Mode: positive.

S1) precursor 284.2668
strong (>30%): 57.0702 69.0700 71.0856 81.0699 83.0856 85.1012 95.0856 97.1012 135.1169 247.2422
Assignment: By mass alone: 83.0856 C6H11+, 81.0699 C6H9+, 71.0856 C5H11+, 69.0700 C5H9+, 57.0702 C4H9+. Retention time: 4 s.

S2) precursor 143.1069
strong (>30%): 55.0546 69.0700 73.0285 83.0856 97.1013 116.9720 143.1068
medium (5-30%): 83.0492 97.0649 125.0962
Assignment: Likely formula C8H14O2 ([M+H]+, ion C8H15O2+). Retention time: 6 s.
Chance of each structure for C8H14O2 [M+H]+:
- CCCC1CCCC(=O)O1: 0.09
- other: 0.91
Assigned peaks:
- 143.1068 precursor
- 125.0962 C8H13O+ (H2O lost)
- 97.1013 C7H13+ (CH2O2 lost)
- 97.0649 C6H9O+ (C2H6O lost)
- 83.0856 C6H11+ (C2H4O2 lost)
- 83.0492 C5H7O+ (C3H8O lost)
- 73.0285 C3H5O2+ (C5H10 lost)
- 69.0700 C5H9+ (C3H6O2 lost)
- 55.0546 C4H7+ (C4H8O2 lost)

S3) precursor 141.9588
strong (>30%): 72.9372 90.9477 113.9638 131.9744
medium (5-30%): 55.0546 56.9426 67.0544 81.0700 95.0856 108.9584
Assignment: Reads as inorganic or metal-containing ion. Retention time: 9 s.

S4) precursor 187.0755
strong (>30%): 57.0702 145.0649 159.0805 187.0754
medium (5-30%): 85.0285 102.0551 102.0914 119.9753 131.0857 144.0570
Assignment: Ion formula C12H11O2+; adduct and structure open. Retention time: 9 s.

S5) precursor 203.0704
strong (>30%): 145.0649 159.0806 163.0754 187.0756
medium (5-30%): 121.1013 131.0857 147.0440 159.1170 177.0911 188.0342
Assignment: Ion formula C12H11O3+; adduct and structure open. Retention time: 9 s.
Assigned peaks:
- 159.0806 C11H11O+ (CO2 lost)
- 147.0440 C9H7O2+ (C3H4O lost)
- 145.0649 C10H9O+ (C2H2O2 lost)
- 131.0857 C10H11+ (C2O3 lost)

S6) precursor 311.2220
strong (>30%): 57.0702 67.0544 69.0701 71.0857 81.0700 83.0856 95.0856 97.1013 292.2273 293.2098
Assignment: Ion formula C18H31O4+; adduct and structure open. Retention time: 10 s.
Assigned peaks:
- 97.1013 C7H13+
- 95.0856 C7H11+
- 83.0856 C6H11+
- 81.0700 C6H9+
- 71.0857 C5H11+
- 69.0701 C5H9+
- 67.0544 C5H7+
- 57.0702 C4H9+

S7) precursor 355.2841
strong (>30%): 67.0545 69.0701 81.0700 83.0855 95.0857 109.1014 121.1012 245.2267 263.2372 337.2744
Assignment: Likely formula C21H38O4 ([M+H]+, ion C21H39O4+). Retention time: 10 s.
Assigned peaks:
- 337.2744 C21H37O3+ (H2O lost)
- 263.2372 C18H31O+ (C3H8O3 lost)
- 245.2267 C18H29+
- 109.1014 C8H13+
- 95.0857 C7H11+
- 83.0855 C6H11+
- 81.0700 C6H9+
- 69.0701 C5H9+
- 67.0545 C5H7+

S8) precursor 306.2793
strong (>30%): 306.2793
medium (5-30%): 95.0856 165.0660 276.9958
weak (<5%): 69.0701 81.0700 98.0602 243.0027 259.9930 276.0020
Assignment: Best ion formula, uncertain: C20H36NO+. Retention time: 10 s.

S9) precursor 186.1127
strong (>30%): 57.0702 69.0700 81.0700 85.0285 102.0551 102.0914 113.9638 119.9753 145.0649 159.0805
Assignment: Likely formula C9H15NO3 ([M+H]+, ion C9H16NO3+). Retention time: 11 s.
Assigned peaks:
- 102.0914 C5H12NO+ (C4H4O2 lost)
- 102.0551 C4H8NO2+ (C5H8O lost)
- 85.0285 C4H5O2+
- 81.0700 C6H9+
- 69.0700 C5H9+
- 57.0702 C4H9+

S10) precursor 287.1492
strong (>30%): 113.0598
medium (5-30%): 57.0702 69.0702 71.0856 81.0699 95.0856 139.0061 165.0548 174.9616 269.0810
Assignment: [M+H]+ of C14H22O6; best candidate, uncertain: C=C(C)C(=O)OCCOCCOCCOC(=O)C(=C)C. Retention time: 12 s.
Chance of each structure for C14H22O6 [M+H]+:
- C=C(C)C(=O)OCCOCCOCCOC(=O)C(=C)C: 0.56
- other: 0.44
Assigned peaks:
- 113.0598 C6H9O2+
- 95.0856 C7H11+
- 81.0699 C6H9+
- 71.0856 C5H11+
- 69.0702 C5H9+
- 57.0702 C4H9+

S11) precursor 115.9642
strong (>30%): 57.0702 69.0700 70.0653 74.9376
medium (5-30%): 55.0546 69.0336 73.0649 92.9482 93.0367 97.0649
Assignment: Not annotated. Retention time: 12 s.

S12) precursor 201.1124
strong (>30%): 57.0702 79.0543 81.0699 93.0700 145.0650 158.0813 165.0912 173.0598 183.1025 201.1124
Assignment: Likely formula C10H16O4 ([M+H]+, ion C10H17O4+). Retention time: 12 s.
Assigned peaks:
- 201.1124 precursor
- 183.1025 C10H15O3+ (H2O lost)
- 165.0912 C10H13O2+ (2 H2O lost)
- 93.0700 C7H9+
- 81.0699 C6H9+
- 79.0543 C6H7+
- 57.0702 C4H9+

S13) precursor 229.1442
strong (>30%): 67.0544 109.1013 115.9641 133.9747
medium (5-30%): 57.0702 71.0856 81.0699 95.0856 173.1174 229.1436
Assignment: Likely formula C12H20O4 ([M+H]+, ion C12H21O4+). Retention time: 12 s.
Assigned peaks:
- 229.1436 precursor
- 173.1174 C9H17O3+ (C3H4O lost)
- 109.1013 C8H13+
- 95.0856 C7H11+
- 81.0699 C6H9+
- 71.0856 C5H11+
- 67.0544 C5H7+
- 57.0702 C4H9+

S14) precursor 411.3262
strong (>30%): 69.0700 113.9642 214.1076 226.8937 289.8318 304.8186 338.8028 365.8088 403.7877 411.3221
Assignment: Ion formula C28H43O2+; adduct and structure open. This scan alone may not settle the call. Some main peaks are unassigned, so the spectrum may be mixed. Retention time: 13 s.

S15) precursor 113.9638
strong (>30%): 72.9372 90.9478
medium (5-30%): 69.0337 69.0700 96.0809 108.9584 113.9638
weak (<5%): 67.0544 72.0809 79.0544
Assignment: Likely iron adduct ion: FeC2H4NO+. This scan alone may not settle the call. Retention time: 13 s.

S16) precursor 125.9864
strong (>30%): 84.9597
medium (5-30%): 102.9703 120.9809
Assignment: Likely calcium adduct ion: CaC3H4NO2+. Retention time: 14 s.

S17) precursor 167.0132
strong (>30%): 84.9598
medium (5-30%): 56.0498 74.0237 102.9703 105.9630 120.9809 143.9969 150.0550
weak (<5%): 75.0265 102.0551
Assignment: Likely calcium adduct ion: CaC5H7N2O2+. This scan alone may not settle the call. Retention time: 15 s.

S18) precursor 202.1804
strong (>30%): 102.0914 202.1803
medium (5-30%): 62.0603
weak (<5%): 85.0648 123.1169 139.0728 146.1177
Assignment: [M+H]+ of C11H23NO2, probably 4-Hydroxy-1-(2-hydroxyethyl)-2,2,6,6-tetramethylpiperidine, CC1(C)CC(O)CC(C)(C)N1CCO. Retention time: 16 s.
Chance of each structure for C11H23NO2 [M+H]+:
- 4-Hydroxy-1-(2-hydroxyethyl)-2,2,6,6-tetramethylpiperidine, CC1(C)CC(O)CC(C)(C)N1CCO: 0.78
- 1-(2-hydroxyethyl)-2,2,5,6-tetramethylpiperidin-4-ol, CC1C(O)CC(C)(C)N(CCO)C1C: 0.04
- 1-(2-hydroxyethyl)-2,2,5,5-tetramethylpiperidin-4-ol, CC1(C)CN(CCO)C(C)(C)CC1O: 0.04
- other: 0.14
Assigned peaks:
- 202.1803 precursor
- 146.1177 C7H16NO2+ (C4H8 lost)
- 102.0914 C5H12NO+
- 85.0648 C5H9O+
- 62.0603 C2H8NO+

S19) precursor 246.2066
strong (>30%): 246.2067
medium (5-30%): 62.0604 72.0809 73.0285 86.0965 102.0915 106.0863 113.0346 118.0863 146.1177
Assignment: Likely formula C13H27NO3 ([M+H]+, ion C13H28NO3+). Retention time: 19 s.
Chance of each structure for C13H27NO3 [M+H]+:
- CC1(C)CC(O)CC(C)(C)N1CCOCCO (in silico): 0.13
- CC1CC(C)C(CN(CCO)CCO)C(O)C1: 0.04
- other: 0.83
Assigned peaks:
- 246.2067 precursor
- 146.1177 C7H16NO2+
- 118.0863 C5H12NO2+
- 106.0863 C4H12NO2+
- 102.0915 C5H12NO+
- 86.0965 C5H12N+
- 73.0285 C3H5O2+
- 72.0809 C4H10N+
- 62.0604 C2H8NO+

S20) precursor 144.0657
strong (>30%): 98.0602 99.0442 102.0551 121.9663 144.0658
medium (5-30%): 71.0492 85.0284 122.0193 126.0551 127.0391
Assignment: Ion formula C6H10NO3+; adduct and structure open. Retention time: 19 s.
Assigned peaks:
- 144.0658 precursor
- 127.0391 C6H7O3+ (NH3 lost)
- 126.0551 C6H8NO2+ (H2O lost)
- 102.0551 C4H8NO2+ (C2H2O lost)
- 99.0442 C5H7O2+ (CH3NO lost)
- 98.0602 C5H8NO+ (CH2O2 lost)
- 85.0284 C4H5O2+ (C2H5NO lost)
- 71.0492 C4H7O+ (C2H3NO2 lost)

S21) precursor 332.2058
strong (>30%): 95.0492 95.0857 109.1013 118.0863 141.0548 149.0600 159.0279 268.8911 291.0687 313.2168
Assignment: Best ion formula, uncertain: C16H30NO6+. This scan alone may not settle the call. Retention time: 20 s.
Assigned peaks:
- 149.0600 C9H9O2+
- 141.0548 C7H9O3+
- 109.1013 C8H13+
- 95.0857 C7H11+
- 95.0492 C6H7O+

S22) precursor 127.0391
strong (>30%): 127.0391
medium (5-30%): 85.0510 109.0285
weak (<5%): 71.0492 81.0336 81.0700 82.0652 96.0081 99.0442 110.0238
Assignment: Mass differences fit H2O to 109.0285, CO to 99.0442, CH2O2 to 81.0336. By mass alone: 109.0285 C6H5O2+, 99.0442 C5H7O2+, 96.0081 C4H2NO2+, 81.0336 C5H5O+, 71.0492 C4H7O+. Retention time: 21 s.

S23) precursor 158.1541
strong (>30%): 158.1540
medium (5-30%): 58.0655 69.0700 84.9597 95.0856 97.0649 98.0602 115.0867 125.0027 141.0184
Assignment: Ion formula C9H20NO+; adduct and structure open. Retention time: 22 s.

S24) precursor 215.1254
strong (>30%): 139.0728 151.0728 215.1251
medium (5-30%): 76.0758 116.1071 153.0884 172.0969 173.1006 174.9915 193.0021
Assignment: [M+H]+ of C7H14N6O2; best candidate, uncertain: 2-N,4-N-bis(methoxymethyl)-1,3,5-triazine-2,4,6-triamine, COCNc1nc(N)nc(NCOC)n1. Likely class: Triazines. Retention time: 23 s.
Chance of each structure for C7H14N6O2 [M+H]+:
- 2-N,4-N-bis(methoxymethyl)-1,3,5-triazine-2,4,6-triamine, COCNc1nc(N)nc(NCOC)n1: 0.67
- 2-N,2-N-bis(methoxymethyl)-1,3,5-triazine-2,4,6-triamine, COCN(COC)c1nc(N)nc(N)n1: 0.10
- other: 0.23
Assigned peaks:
- 215.1251 precursor
- 76.0758 C3H10NO+

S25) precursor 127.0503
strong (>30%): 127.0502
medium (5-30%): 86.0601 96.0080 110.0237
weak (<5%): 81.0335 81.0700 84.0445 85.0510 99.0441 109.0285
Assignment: Likely formula C5H6N2O2 ([M+H]+, ion C5H7N2O2+). Retention time: 24 s.

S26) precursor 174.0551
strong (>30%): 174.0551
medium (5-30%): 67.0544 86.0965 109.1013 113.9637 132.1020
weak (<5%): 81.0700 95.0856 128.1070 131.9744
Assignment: Best ion formula, uncertain: C10H8NO2+. This scan alone may not settle the call. Retention time: 24 s.

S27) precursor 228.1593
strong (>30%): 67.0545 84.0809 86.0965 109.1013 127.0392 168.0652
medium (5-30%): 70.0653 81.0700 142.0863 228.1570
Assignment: Best ion formula, uncertain: C12H22NO3+. Retention time: 25 s.
Assigned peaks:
- 228.1570 precursor
- 127.0392 C6H7O3+
- 109.1013 C8H13+
- 81.0700 C6H9+
- 67.0545 C5H7+

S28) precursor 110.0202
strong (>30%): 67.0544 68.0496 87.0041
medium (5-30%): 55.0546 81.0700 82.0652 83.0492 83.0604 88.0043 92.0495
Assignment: No confident match or formula. Retention time: 25 s.

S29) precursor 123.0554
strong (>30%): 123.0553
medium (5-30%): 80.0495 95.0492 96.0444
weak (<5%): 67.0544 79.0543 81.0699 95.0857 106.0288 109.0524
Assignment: [M+H]+ of C6H6N2O, probably Nicotinamide, NC(=O)c1cccnc1. Likely class: Pyridines and derivatives. Retention time: 26 s.
Chance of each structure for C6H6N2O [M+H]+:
- Nicotinamide, NC(=O)c1cccnc1: 0.82
- other: 0.18
Assigned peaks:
- 123.0553 precursor
- 106.0288 C6H4NO+ (NH3 lost)
- 96.0444 C5H6NO+ (HCN lost)
- 80.0495 C5H6N+ (HNCO lost)
- 67.0544 C5H7+ (CN2O lost)

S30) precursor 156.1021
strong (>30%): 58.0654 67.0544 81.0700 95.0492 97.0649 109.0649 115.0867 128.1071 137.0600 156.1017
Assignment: Ion formula C8H14NO2+; adduct and structure open. Retention time: 26 s.
Chance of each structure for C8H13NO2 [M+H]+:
- Bemegride, CCC1(C)CC(=O)NC(=O)C1: 0.23
- other: 0.77
Assigned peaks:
- 156.1017 precursor
- 128.1071 C7H14NO+ (CO lost)
- 109.0649 C7H9O+ (CH5NO lost)
- 97.0649 C6H9O+ (C2H5NO lost)
- 95.0492 C6H7O+ (C2H7NO lost)
- 81.0700 C6H9+ (C2H5NO2 lost)
- 67.0544 C5H7+ (C3H7NO2 lost)
- 58.0654 C3H8N+ (C5H6O2 lost)

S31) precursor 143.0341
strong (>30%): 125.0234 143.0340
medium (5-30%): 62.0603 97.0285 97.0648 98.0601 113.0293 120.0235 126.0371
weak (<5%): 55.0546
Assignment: Likely formula C6H6O4 ([M+H]+, ion C6H7O4+). Retention time: 26 s.

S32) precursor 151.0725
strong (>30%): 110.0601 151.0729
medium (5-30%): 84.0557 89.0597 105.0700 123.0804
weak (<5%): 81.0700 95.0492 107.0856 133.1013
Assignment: By mass alone: 110.0601 C6H8NO+, 95.0492 C6H7O+, 89.0597 C4H9O2+, 84.0557 C3H6N3+, 81.0700 C6H9+. Retention time: 27 s.

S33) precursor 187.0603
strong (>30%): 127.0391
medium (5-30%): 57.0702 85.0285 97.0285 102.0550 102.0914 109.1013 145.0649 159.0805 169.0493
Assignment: Likely formula C8H10O5 ([M+H]+, ion C8H11O5+). Retention time: 27 s.
Assigned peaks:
- 169.0493 C8H9O4+ (H2O lost)
- 127.0391 C6H7O3+ (C2H4O2 lost)
- 97.0285 C5H5O2+ (C3H6O3 lost)
- 85.0285 C4H5O2+
- 57.0702 C4H9+

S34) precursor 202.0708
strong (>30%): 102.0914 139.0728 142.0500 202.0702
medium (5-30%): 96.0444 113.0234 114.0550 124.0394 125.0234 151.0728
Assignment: Best ion formula, uncertain: C8H12NO5+. Retention time: 27 s.
Chance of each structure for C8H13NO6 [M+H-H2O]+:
- CC(=O)NC1C(=O)OC(CO)C(O)C1O: 0.18
- other: 0.82
Assigned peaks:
- 202.0702 precursor
- 142.0500 C6H8NO3+ (C2H4O2 lost)
- 125.0234 C6H5O3+ (C2H7NO2 lost)
- 124.0394 C6H6NO2+ (C2H6O3 lost)
- 114.0550 C5H8NO2+ (C3H4O3 lost)
- 113.0234 C5H5O3+ (C3H7NO2 lost)
- 102.0914 C5H12NO+ (C3O4 lost)
- 96.0444 C5H6NO+

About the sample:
Organism: Alternaria
Mass spectrometer: Q Exactive
Study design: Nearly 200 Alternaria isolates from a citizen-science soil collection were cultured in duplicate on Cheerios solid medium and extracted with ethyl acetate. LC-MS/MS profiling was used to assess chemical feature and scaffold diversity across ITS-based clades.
Extract: ethyl acetate
Material: fungal culture extract
Time: 3 weeks
Method: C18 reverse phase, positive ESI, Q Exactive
Title: Chemical and Genetic Fungal Diversity
